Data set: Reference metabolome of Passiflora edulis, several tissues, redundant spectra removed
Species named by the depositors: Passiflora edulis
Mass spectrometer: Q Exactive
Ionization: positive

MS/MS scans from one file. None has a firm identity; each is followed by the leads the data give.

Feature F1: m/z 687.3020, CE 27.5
67.0550; 13 C5H7+ / 81.0341; 5 C5H5O+ / 81.0707; 9 C6H9+ / 91.0548; 6 C7H7+ / 95.0861; 6 C7H11+ /
105.0705; 6 C8H9+ / 109.1015; 5 C8H13+ / 275.2007; 6 C18H27O2+ / 423.2173; 6 C26H31O5+ / 447.2211; 5 /
461.2329; 7 C29H33O5+ / 467.2455; 7 C29H31N4O2+ / 491.2074; 5 / 519.2377; 7 / 521.2524; 6 /
549.2458; 5 / 551.2701; 9 / 577.2411; 8 / 594.2437; 5 / 595.2546; 88 C34H35N4O6+ (loss of C3H8O3) /
596.2578; 12 / 609.2690; 16 C32H39N3O9+• / 623.2515; 30 C35H35N4O7+ (loss of C2H8O2) / 627.2815; 87 C35H39N4O7+ (loss of C2H4O2) / 628.2822; 6 /
655.2759; 100 C36H39N4O8+ (loss of CH4O) / 656.2721; 7 / 687.2970; 10 C37H43N4O9+ (precursor)
What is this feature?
Ion formula probably C37H43N4O9+. Class: Tetrapyrroles and derivatives. Estimated probability 0.60.

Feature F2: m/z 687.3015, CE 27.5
67.0550; 5 C5H7+ / 79.0548; 4 C6H7+ / 81.0704; 5 C6H9+ / 91.0547; 5 C7H7+ / 93.0705; 5 C7H9+ /
95.0861; 4 C7H11+ / 209.1074; 7 C14H13N2+ / 223.1228; 7 C15H15N2+ / 224.1296; 5 / 237.1385; 17 C16H17N2+ /
238.1459; 9 / 239.1539; 5 C16H19N2+ / 265.1337; 10 C17H17N2O+ / 266.1414; 4 / 267.1494; 4 /
297.1237; 4 C17H17N2O3+ / 325.1536; 9 / 327.1714; 4 / 507.2419; 5 / 525.2520; 5 /
567.2635; 5 / 595.2543; 12 C31H37N3O9+• / 609.2702; 16 C35H37N4O6+ (loss of C2H6O3) / 627.2817; 37 C35H39N4O7+ (loss of C2H4O2) / 637.2643; 5 /
655.2757; 100 C36H39N4O8+ (loss of CH4O) / 656.2794; 7 / 687.3105; 8 C37H43N4O9+ (precursor)
What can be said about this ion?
Likely formula C37H42N4O9 ([M+H]+, ion C37H43N4O9+). Estimated probability 0.82.

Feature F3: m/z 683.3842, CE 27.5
55.0550; 25 C4H7+ / 67.0550; 36 C5H7+ / 69.0706; 31 C5H9+ / 79.0548; 26 C6H7+ / 81.0705; 100 C6H9+ /
83.0862; 19 C6H11+ / 91.0546; 22 C7H7+ / 93.0703; 62 C7H9+ / 95.0860; 86 C7H11+ / 97.1017; 16 C7H13+ /
105.0702; 45 C8H9+ / 107.0858; 62 C8H11+ / 109.1014; 58 C8H13+ / 119.0857; 47 C9H11+ / 121.1013; 43 C9H13+ /
123.1169; 25 C9H15+ / 133.1011; 49 C10H13+ / 135.1168; 32 C10H15+ / 147.1166; 19 C11H15+ / 149.1324; 61 C11H17+ /
259.2413; 17 / 277.2519; 22 / 287.2369; 16 C20H31O+ / 305.2474; 60 C20H33O2+ / 323.2577; 39 /
455.2988; 15 / 467.2985; 21 / 683.3749; 16
What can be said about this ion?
Ion formula probably C32H59O15+. Estimated probability 0.63.

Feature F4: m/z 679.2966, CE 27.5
55.0551; 19 C4H7+ / 83.0861; 17 C6H11+ / 100.1125; 100 C6H14N+ / 110.0967; 15 C7H12N+ / 111.0443; 13 C6H7O2+ /
136.0756; 13 C8H10NO+ / 138.0913; 21 C8H12NO+ / 146.0599; 13 C9H8NO+ / 166.0863; 46 C9H12NO2+ / 182.1539; 37 C11H20NO+ /
204.0654; 18 C11H10NO3+ / 209.1648; 34 C12H21N2O+ / 210.1487; 43 C12H20NO2+ / 263.1177; 19 C17H15N2O+ / 279.1125; 19 C17H15N2O2+ /
291.1124; 17 / 293.1280; 15 / 297.1231; 32 C17H17N2O3+ / 299.1388; 17 C17H19N2O3+ / 309.1231; 19 C18H17N2O3+ /
315.1336; 21 C17H19N2O4+ / 325.1180; 23 C18H17N2O4+ / 337.1180; 61 / 464.2198; 47 C26H30N3O5+ / 490.1969; 71 C27H28N3O6+ /
522.2233; 39 C28H32N3O7+ / 647.2703; 20 / 661.5000; 17
Identity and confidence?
[M+H]+ of C35H42N4O10; a weak lead is Hv-NCC-1, COC(=O)C1C(=O)c2c([nH]c(Cc3[nH]c(C=O)c(C)c3CCO)c2C)C1c1[nH]c(CC2NC(=O)C(C(O)CO)=C2C)c(C)c1CCC(=O)O or something close to it. Class: Tetrapyrroles and derivatives. Estimated probability 0.52.
Structure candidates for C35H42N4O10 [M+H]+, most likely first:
  Hv-NCC-1, COC(=O)C1C(=O)c2c([nH]c(Cc3[nH]c(C=O)c(C)c3CCO)c2C)C1c1[nH]c(CC2NC(=O)C(C(O)CO)=C2C)c(C)c1CCC(=O)O, p=33%
  none of these, p=67%

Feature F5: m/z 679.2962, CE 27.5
108.0809; 19 C7H10N+ / 110.0966; 26 C7H12N+ / 120.0808; 18 C8H10N+ / 136.0756; 20 C8H10NO+ / 138.0913; 34 C8H12NO+ /
146.0599; 19 C9H8NO+ / 166.0862; 76 C9H12NO2+ / 172.0392; 19 C10H6NO2+ / 190.0497; 17 C10H8NO3+ / 204.0655; 31 C11H10NO3+ /
251.1175; 19 C16H15N2O+ / 263.1178; 31 C17H15N2O+ / 265.1333; 18 C17H17N2O+ / 279.1126; 30 C17H15N2O2+ / 285.1230; 18 C16H17N2O3+ /
291.1126; 24 C18H15N2O2+ / 293.1282; 27 C18H17N2O2+ / 297.1230; 50 C17H17N2O3+ / 299.1389; 25 C17H19N2O3+ / 309.1228; 32 /
315.1335; 28 / 319.1072; 22 / 325.1176; 32 / 337.1179; 100 / 464.2193; 58 C26H30N3O5+ /
490.1968; 100 C24H30N2O9+• / 522.2231; 52 C28H32N3O7+ / 647.2704; 28
What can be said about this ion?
The ion is C35H43N4O10+. Class: Tetrapyrroles and derivatives. Estimated probability 0.92.

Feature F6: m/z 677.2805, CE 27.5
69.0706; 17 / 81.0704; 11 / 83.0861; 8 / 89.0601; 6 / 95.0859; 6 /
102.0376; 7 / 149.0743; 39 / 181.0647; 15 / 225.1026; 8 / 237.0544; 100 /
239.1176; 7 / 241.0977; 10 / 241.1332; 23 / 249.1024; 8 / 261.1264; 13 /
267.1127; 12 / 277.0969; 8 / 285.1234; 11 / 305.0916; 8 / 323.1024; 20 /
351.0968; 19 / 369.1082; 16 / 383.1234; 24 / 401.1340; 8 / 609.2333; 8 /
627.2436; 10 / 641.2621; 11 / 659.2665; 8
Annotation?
Precursor loses 2 H2O to 641.2621. Fragments with one fitting formula: 95.0859 C7H11+, 89.0601 C4H9O2+, 83.0861 C6H11+, 81.0704 C6H9+.

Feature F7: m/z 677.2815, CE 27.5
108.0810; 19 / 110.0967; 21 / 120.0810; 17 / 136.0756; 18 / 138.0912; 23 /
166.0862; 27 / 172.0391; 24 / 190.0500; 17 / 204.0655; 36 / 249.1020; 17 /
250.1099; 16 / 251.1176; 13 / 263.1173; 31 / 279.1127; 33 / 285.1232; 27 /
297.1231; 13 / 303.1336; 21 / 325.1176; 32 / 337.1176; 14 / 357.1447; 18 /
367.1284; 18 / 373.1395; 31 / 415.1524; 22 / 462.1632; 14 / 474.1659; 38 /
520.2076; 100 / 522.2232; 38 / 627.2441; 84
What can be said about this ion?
Fragments with one fitting formula: 138.0912 C8H12NO+, 136.0756 C8H10NO+, 120.0810 C8H10N+, 110.0967 C7H12N+, 108.0810 C7H10N+. Possible markers: 136.0756 (tyrosine immonium), 120.0810 (phenylalanine immonium).

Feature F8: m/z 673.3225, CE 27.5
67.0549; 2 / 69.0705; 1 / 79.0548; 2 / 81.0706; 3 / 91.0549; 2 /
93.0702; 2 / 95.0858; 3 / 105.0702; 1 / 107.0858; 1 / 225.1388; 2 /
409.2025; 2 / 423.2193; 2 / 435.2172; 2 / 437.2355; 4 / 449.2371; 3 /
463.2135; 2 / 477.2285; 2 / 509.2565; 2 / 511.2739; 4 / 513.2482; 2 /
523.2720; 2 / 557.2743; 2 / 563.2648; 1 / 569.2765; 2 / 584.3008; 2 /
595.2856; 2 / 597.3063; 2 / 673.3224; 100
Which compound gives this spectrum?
Fragments with one fitting formula: 107.0858 C8H11+, 105.0702 C8H9+, 95.0858 C7H11+, 93.0702 C7H9+, 79.0548 C6H7+.

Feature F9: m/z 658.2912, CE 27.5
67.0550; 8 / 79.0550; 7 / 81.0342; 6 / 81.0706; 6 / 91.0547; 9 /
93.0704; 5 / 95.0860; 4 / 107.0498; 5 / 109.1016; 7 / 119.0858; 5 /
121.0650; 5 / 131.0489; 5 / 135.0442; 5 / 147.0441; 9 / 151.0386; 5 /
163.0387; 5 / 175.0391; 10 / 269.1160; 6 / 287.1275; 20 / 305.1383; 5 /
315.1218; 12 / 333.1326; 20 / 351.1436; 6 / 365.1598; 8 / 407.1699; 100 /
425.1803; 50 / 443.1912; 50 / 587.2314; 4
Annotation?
Fragments with one fitting formula: 109.1016 C8H13+, 91.0547 C7H7+.

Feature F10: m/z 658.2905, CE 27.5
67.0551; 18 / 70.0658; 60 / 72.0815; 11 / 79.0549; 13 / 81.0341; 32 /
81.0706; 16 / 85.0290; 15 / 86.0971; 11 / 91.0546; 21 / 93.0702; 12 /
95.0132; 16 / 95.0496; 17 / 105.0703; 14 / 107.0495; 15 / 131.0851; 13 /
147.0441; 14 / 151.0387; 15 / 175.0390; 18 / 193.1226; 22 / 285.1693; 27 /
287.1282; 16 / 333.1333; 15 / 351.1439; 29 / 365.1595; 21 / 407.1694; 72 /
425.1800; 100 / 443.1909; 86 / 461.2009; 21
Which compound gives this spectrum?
Fragments with one fitting formula: 107.0495 C7H7O+, 105.0703 C8H9+, 95.0496 C6H7O+, 95.0132 C5H3O2+, 93.0702 C7H9+, 91.0546 C7H7+, 86.0971 C5H12N+, 85.0290 C4H5O2+, 81.0341 C5H5O+. Possible markers: 91.0546 (benzyl or tropylium).

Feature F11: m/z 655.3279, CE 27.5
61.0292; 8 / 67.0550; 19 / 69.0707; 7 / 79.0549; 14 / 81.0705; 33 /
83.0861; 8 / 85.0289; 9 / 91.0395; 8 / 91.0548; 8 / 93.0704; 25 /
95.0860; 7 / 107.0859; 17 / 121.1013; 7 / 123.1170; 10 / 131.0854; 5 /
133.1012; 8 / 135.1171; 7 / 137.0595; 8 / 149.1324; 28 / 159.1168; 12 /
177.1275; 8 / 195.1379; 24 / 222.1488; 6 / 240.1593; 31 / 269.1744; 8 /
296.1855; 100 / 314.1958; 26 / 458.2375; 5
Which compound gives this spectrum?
Fragments with one fitting formula: 159.1168 C12H15+, 149.1324 C11H17+, 135.1171 C10H15+, 133.1012 C10H13+, 131.0854 C10H11+, 123.1170 C9H15+, 121.1013 C9H13+, 107.0859 C8H11+, 95.0860 C7H11+, 93.0704 C7H9+, 91.0548 C7H7+, 91.0395 C3H7O3+, 85.0289 C4H5O2+, 83.0861 C6H11+, 81.0705 C6H9+.

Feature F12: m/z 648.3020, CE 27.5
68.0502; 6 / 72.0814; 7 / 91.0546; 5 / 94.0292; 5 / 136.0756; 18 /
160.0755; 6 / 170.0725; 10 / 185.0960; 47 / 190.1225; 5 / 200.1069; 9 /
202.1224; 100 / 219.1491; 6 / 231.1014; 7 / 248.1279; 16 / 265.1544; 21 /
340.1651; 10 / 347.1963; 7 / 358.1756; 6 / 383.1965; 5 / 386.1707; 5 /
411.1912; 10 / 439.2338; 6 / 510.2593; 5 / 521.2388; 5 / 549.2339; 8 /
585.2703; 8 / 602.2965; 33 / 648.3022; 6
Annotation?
Fragments with one fitting formula: 136.0756 C8H10NO+, 91.0546 C7H7+. Possible markers: 136.0756 (tyrosine immonium).

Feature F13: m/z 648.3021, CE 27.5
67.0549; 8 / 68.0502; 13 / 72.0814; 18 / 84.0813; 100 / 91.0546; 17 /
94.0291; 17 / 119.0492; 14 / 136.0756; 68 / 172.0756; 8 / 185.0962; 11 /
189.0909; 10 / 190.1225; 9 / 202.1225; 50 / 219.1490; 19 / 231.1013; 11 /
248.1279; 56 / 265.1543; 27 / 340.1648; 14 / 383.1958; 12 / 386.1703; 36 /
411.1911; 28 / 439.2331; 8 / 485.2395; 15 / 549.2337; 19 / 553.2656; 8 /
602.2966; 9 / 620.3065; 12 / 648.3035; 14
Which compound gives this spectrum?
Fragments with one fitting formula: 172.0756 C11H10NO+, 136.0756 C8H10NO+, 94.0291 C5H4NO+, 91.0546 C7H7+, 84.0813 C5H10N+. Possible markers: 136.0756 (tyrosine immonium), 91.0546 (benzyl or tropylium), 84.0813 (lysine or pipecolate immonium).

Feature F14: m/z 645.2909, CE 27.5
67.0550; 3 C5H7+ / 81.0703; 2 C6H9+ / 89.0601; 3 / 133.0860; 2 / 236.1322; 2 C16H16N2+• /
249.1398; 2 C17H17N2+ / 251.1550; 2 C17H19N2+ / 261.1378; 5 / 279.1487; 3 / 340.1794; 2 C20H24N2O3+• /
354.1854; 2 C25H24NO+ / 365.1776; 2 C24H21N4+ / 369.2080; 2 C24H25N4+ / 425.1959; 7 C25H29O6+ / 439.2139; 3 C27H27N4O2+ /
481.2229; 3 C28H33O7+ / 484.2037; 4 C32H26N3O2+ / 499.2324; 11 / 513.2507; 6 C30H33N4O4+ / 525.2505; 9 /
526.2516; 5 / 557.2772; 2 C32H37N4O5+ (loss of C3H4O3) / 585.2701; 7 / 586.2753; 8 / 596.2411; 2 C34H34N3O7+ (loss of CH7NO) /
613.2661; 5 C34H37N4O7+ (loss of CH4O) / 627.2791; 5 / 645.2913; 100 C35H41N4O8+ (precursor)
What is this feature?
Ion formula probably C35H41N4O8+. Estimated probability 0.59.

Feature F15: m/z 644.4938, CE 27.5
55.0551; 3 / 57.0707; 100 C4H9+ / 59.0500; 32 C3H7O+ / 67.0551; 2 / 69.0705; 4 /
71.0863; 100 C5H11+ / 81.0705; 2 / 83.0861; 3 / 85.1017; 97 C6H13+ / 87.0446; 8 C4H7O2+ /
89.0602; 77 C4H9O2+ / 97.1018; 2 / 99.1173; 10 C7H15+ / 101.0966; 3 / 107.0705; 2 /
117.0912; 5 C6H13O2+ / 130.0863; 3 / 131.0698; 3 / 133.0859; 55 C6H13O3+ / 141.1637; 11 C10H21+ /
175.0964; 3 / 177.1120; 20 C8H17O4+ / 199.2056; 23 C13H27O+ / 221.1380; 3 / 257.2471; 9 C16H33O2+ /
283.1748; 3 / 371.2274; 14 C16H35O9+ / 429.2665; 2
Which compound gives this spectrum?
[M+NH4]+ of C32H66O11; a weak lead is CCCCCCCCCCCCOCCOCCOCCOCCOCCOCCOCCOCCOCCOCCO or something close to it. Class: Organooxygen compounds. Estimated probability 0.52.
Structure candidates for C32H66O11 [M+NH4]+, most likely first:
  CCCCCCCCCCCCOCCOCCOCCOCCOCCOCCOCCOCCOCCOCCO, p=52%
  none of these, p=48%

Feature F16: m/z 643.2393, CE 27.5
410.1363; 3 / 411.1449; 7 / 412.1527; 4 / 413.1620; 3 / 424.1625; 3 /
425.1626; 13 C25H21N4O3+ / 426.1693; 9 / 438.1209; 3 / 439.1361; 17 / 440.1923; 5 /
441.1925; 40 / 452.1414; 4 / 453.1523; 19 / 454.1588; 5 / 467.1712; 29 /
468.1784; 18 C24H26N3O7+ / 469.1877; 14 / 481.1454; 13 / 482.1512; 4 / 495.1591; 3 /
496.1714; 13 C25H26N3O8+ / 514.2240; 3 / 527.2350; 3 / 555.2235; 37 C31H31N4O6+ (loss of C3H4O3) / 583.2185; 100 C32H31N4O7+ (loss of C2H4O2) /
584.2214; 6 / 615.2444; 14 C33H35N4O8+ (loss of CO) / 643.2390; 64 C34H35N4O9+ (precursor)
Identity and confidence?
Likely formula C34H34N4O9 ([M+H]+, ion C34H35N4O9+). Estimated probability 0.80.

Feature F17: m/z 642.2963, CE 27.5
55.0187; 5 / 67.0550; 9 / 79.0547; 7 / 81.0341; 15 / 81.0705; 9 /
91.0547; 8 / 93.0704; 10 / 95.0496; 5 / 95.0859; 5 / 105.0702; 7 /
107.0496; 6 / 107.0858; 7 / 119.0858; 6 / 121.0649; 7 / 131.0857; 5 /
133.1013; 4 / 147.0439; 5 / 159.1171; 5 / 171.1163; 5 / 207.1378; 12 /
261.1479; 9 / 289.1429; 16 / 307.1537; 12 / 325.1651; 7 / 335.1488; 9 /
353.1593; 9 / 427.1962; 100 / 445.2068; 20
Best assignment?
Likely formula C27H44O16 ([M+NH4]+, ion C27H48NO16+). Some main peaks are unassigned, so the spectrum may be mixed.

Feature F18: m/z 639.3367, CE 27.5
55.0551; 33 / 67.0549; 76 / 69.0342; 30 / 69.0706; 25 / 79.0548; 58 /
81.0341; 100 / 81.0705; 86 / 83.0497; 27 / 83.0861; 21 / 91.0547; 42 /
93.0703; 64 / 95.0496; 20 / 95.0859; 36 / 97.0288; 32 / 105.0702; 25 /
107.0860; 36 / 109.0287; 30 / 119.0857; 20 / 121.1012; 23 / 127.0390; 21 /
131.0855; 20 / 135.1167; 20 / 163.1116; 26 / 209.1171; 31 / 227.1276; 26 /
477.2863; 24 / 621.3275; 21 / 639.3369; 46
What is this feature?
Precursor loses H2O to 621.3275, C6H10O5 to 477.2863. Fragments with one fitting formula: 135.1167 C10H15+, 131.0855 C10H11+, 127.0390 C6H7O3+, 121.1012 C9H13+, 119.0857 C9H11+, 109.0287 C6H5O2+, 107.0860 C8H11+, 105.0702 C8H9+, 97.0288 C5H5O2+, 95.0859 C7H11+, 95.0496 C6H7O+, 93.0703 C7H9+, 91.0547 C7H7+, 83.0861 C6H11+, 83.0497 C5H7O+, 81.0705 C6H9+, 81.0341 C5H5O+, 79.0548 C6H7+. Possible markers: 91.0547 (benzyl or tropylium).

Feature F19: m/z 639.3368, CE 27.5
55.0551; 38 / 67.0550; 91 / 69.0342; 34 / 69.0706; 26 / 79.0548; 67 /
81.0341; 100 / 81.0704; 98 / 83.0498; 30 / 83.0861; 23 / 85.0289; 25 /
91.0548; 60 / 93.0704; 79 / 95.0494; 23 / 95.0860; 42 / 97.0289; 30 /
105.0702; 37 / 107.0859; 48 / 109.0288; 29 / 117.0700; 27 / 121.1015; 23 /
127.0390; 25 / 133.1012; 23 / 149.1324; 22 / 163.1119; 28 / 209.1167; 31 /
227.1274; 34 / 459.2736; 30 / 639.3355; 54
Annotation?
Fragments with one fitting formula: 163.1119 C11H15O+, 149.1324 C11H17+, 133.1012 C10H13+, 127.0390 C6H7O3+, 121.1015 C9H13+, 117.0700 C9H9+, 109.0288 C6H5O2+, 107.0859 C8H11+, 105.0702 C8H9+, 97.0289 C5H5O2+, 95.0860 C7H11+, 95.0494 C6H7O+, 93.0704 C7H9+, 91.0548 C7H7+, 85.0289 C4H5O2+, 83.0861 C6H11+, 81.0704 C6H9+, 81.0341 C5H5O+, 79.0548 C6H7+. Possible markers: 91.0548 (benzyl or tropylium).
